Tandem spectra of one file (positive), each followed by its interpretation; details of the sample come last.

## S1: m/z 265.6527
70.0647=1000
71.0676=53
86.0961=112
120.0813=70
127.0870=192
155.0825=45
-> Formula: undetermined. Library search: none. Retention time: 9.3 min.

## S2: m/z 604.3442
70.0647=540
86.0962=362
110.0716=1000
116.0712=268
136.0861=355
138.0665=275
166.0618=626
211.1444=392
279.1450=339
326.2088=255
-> Fragment formulas: 211.1444 C11H19N2O2+, 166.0618 C7H8N3O2+, 138.0665 C6H8N3O+, 110.0716 C5H8N3+, 86.0962 C5H12N+, 70.0647 C4H8N+. Ion C29H46N7O7+, likely [M+H]+ of C29H45N7O7; structure open. Retention time: 9.3 min.

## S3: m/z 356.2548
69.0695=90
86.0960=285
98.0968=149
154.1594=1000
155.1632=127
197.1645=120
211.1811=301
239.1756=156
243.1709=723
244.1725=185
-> Fragment formulas: 243.1709 C12H23N2O3+, 239.1756 C13H23N2O2+, 211.1811 C12H23N2O+, 154.1594 C10H20N+, 98.0968 C6H12N+, 86.0960 C5H12N+. Ion C18H34N3O4+, likely [M+H]+ of C18H33N3O4; structure open. Retention time: 9.4 min.

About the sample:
Sample origin: Pseudomonas aeruginosa
Acquired on: timsTOF Pro
Sample: time: grown to OD600 about 2; medium: LB medium; method: reversed-phase C18 LC-MS, ESI positive, timsTOF Pro; extract: methanol; material: bacterial cell pellet; strain: isolate Psae1837
Study: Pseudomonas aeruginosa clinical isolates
